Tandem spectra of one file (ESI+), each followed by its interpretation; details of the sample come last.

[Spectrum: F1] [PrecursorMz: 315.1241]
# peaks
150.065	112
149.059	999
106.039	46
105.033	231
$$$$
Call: [M+H]+ of C18H18O5; probably Diethylene glycol dibenzoate, O=C(OCCOCCOC(=O)c1ccccc1)c1ccccc1 or a near isomer. Estimated probability 0.89. It comes off at 10.2 min.
Ranked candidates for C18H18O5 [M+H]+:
  0.45 Diethylene glycol dibenzoate, O=C(OCCOCCOC(=O)c1ccccc1)c1ccccc1
  0.55 none of these
Peak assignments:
  105.033 C7H5O+
  149.059 C9H9O2+

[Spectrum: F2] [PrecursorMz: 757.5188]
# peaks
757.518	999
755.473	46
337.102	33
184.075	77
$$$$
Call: Best ion formula, uncertain: C42H75N2NaO6P+. Another ion of the same compound would help confirm this. It comes off at 9.4 min.

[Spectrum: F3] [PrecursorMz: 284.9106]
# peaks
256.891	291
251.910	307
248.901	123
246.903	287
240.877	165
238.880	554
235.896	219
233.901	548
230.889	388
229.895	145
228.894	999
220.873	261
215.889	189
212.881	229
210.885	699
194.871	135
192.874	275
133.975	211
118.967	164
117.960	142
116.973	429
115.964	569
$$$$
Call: Reads as inorganic or metal-containing ion. Estimated probability 0.80. It comes off at 10.6 min.

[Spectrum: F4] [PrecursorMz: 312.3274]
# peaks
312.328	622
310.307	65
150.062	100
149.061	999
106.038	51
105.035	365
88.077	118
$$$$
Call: The ion is C20H42NO+. A better scan would help confirm this. It comes off at 8.9 min.

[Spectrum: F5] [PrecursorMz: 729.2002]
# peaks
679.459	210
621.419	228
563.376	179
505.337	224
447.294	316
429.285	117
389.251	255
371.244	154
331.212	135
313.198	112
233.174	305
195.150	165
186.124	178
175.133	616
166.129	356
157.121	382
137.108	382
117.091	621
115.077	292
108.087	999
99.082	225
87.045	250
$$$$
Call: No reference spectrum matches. No confident formula. Small ions: 137.108 C8H13N2+, 87.045 C4H7O2+. It comes off at 10.0 min.

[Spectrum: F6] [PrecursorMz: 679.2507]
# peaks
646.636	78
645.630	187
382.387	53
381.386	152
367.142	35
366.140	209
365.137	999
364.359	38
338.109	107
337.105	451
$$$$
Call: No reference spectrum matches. No confident formula. It comes off at 9.1 min.

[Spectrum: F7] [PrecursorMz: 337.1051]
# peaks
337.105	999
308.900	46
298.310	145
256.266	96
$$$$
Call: Best ion formula, uncertain: C18H18NaO5+. A better scan would help confirm this. It comes off at 9.1 min.

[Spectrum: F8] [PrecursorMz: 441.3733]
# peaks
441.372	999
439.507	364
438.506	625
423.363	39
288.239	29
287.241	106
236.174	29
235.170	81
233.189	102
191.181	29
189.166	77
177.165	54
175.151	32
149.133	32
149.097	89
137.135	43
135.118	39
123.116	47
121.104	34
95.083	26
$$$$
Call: The ion is C30H49O2+. It comes off at 8.9 min.

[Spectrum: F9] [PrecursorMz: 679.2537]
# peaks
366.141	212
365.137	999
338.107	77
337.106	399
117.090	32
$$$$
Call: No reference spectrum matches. Tentative formulas, best first: C40H39O10+, score 0.14. It comes off at 9.5 min.

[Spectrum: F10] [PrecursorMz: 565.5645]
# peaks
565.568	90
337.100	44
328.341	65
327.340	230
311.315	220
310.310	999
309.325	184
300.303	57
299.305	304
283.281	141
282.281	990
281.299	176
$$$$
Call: [M+H]+ of C36H72N2O2; probably N-[2-(hexadecanoylamino)ethyl]octadecanamide, CCCCCCCCCCCCCCCCCC(=O)NCCNC(=O)CCCCCCCCCCCCCCC or a near isomer. Likely class: Fatty Acyls. Estimated probability 0.73. It comes off at 9.2 min.
Ranked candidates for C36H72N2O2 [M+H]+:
  0.73 N-[2-(hexadecanoylamino)ethyl]octadecanamide, CCCCCCCCCCCCCCCCCC(=O)NCCNC(=O)CCCCCCCCCCCCCCC
  0.27 none of these
Peak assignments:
  281.299 C18H37N2+
  282.281 C18H36NO+
  299.305 C18H39N2O+
  309.325 C20H41N2+
  310.310 C20H40NO+
  327.340 C20H43N2O+
  565.568 precursor

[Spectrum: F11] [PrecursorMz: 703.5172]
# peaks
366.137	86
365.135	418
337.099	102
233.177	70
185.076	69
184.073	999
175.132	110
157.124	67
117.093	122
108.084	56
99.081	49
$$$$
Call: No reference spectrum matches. Tentative formulas, best first: C42H71O8+, score 0.25. It comes off at 8.7 min.

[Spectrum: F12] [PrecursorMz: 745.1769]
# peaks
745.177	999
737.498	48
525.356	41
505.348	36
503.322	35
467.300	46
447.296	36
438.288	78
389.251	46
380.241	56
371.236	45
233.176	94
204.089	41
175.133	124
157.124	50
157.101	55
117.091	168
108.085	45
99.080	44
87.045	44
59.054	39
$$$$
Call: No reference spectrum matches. No confident formula. Small ions: 157.124 C9H17O2+, 87.045 C4H7O2+. It comes off at 10.3 min.

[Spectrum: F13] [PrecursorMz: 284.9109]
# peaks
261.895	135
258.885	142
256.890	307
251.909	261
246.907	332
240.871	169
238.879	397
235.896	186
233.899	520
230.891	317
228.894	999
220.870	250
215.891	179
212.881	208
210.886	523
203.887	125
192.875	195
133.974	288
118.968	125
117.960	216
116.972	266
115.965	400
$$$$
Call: Reads as inorganic or metal-containing ion. Estimated probability 0.80. It comes off at 10.1 min.

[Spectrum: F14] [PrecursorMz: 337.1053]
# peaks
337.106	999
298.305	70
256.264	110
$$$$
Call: Best ion formula, uncertain: C18H18NaO5+. A better scan would help confirm this. It comes off at 9.1 min.

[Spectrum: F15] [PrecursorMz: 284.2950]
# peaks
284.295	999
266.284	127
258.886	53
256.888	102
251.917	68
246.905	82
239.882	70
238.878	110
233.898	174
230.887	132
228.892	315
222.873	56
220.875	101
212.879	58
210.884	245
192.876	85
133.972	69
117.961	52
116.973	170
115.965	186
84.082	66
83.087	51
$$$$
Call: The ion is C18H38NO+. A better scan would help confirm this. Much of the strong signal is not assigned to this ion. It comes off at 9.3 min.

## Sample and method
Acquired on: maXis
Sample: run type: blank; method: C18 RP-UPLC maXis Impact positive mode
Repository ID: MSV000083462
